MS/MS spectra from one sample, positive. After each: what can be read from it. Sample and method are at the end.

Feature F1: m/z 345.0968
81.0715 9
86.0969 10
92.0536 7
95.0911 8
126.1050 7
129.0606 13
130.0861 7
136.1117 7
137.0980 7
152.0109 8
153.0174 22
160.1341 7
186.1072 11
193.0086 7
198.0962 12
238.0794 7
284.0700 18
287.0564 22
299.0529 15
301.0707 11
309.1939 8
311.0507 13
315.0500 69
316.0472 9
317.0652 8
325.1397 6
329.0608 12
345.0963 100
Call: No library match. No formula scored well. Precursor loses C2H4 to 317.0652. Low-mass fragments fit 136.1117 C9H14N+, 130.0861 C6H12NO2+, 86.0969 C5H12N+. It comes off at 175 s.

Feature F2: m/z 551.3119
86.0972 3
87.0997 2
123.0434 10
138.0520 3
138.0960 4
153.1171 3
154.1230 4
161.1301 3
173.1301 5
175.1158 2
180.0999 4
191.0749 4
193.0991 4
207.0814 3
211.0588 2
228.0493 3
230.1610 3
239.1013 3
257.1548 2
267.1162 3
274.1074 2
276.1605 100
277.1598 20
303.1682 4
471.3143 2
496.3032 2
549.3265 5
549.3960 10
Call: Ion formula probably C32H43N2O6+. (p = 0.62). It comes off at 178 s.
Assigned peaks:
- m/z 123.0434 C7H7O2+
- m/z 154.1230 C9H16NO+
- m/z 276.1605 C19H20N2+•

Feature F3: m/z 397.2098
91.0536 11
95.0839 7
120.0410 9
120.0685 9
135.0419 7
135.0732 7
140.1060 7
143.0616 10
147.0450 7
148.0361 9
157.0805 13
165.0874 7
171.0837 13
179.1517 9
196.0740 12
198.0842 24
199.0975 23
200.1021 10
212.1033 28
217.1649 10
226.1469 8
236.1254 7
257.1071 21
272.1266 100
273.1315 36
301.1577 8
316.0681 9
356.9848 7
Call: Ion formula probably C23H29N2O4+. A better scan would help confirm this. (p = 0.63). It comes off at 182 s.
Assigned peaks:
- m/z 91.0536 C7H7+
- m/z 140.1060 C8H14NO+
- m/z 165.0874 C5H13N2O4+
- m/z 196.0740 C13H10NO+
- m/z 199.0975 C13H13NO+•
- m/z 212.1033 C11H16O4+•
- m/z 272.1266 C16H18NO3+
- m/z 301.1577 C22H21O+ (CH8N2O3 lost)

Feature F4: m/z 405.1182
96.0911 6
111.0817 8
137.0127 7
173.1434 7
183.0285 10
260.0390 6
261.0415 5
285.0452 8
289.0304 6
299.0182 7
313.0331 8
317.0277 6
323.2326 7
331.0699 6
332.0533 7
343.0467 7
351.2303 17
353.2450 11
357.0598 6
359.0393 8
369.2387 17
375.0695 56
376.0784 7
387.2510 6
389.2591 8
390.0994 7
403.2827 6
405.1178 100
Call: Ion formula probably C20H21O9+. It comes off at 183 s.

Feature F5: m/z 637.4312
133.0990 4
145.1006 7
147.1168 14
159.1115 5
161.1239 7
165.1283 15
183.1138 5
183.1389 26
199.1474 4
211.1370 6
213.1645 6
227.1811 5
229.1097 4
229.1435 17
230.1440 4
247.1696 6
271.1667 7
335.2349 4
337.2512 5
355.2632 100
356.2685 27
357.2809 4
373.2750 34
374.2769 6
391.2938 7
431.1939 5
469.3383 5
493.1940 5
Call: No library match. No formula scored well. Low-mass fragments fit 147.1168 C11H15+, 145.1006 C11H13+. It comes off at 185 s.

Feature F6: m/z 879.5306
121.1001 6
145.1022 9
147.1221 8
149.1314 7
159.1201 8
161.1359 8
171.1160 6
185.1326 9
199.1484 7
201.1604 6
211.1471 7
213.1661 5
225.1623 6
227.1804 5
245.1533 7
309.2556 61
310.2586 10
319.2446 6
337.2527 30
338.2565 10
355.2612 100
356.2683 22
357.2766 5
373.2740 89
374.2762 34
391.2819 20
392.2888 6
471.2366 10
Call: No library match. No formula scored well. Low-mass fragments fit 171.1160 C13H15+, 149.1314 C11H17+, 121.1001 C9H13+. It comes off at 192 s.

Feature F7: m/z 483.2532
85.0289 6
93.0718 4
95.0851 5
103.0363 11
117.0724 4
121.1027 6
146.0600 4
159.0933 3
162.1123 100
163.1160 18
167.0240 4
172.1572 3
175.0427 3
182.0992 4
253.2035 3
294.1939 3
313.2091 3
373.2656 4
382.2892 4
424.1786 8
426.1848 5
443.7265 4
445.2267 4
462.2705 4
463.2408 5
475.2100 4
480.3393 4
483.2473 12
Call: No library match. No formula scored well. Low-mass fragments fit 162.1123 C7H16NO3+, 85.0289 C4H5O2+. It comes off at 207 s.

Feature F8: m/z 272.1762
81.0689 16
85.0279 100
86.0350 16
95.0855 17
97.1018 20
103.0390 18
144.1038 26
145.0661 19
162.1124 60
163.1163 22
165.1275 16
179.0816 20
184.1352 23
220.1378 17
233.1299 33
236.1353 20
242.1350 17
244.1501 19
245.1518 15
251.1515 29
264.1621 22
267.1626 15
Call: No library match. No formula scored well. Low-mass fragments fit 165.1275 C11H17O+, 97.1018 C7H13+, 95.0855 C7H11+, 81.0689 C6H9+. It comes off at 211 s.

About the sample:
Source: Homo sapiens
MS platform: maXis
Sample: method: reverse phase C18, ESI positive, maXis II; clinical group: liver cirrhosis; extract: methanol-water (1:1); material: feces
Data set: twin study
Accession: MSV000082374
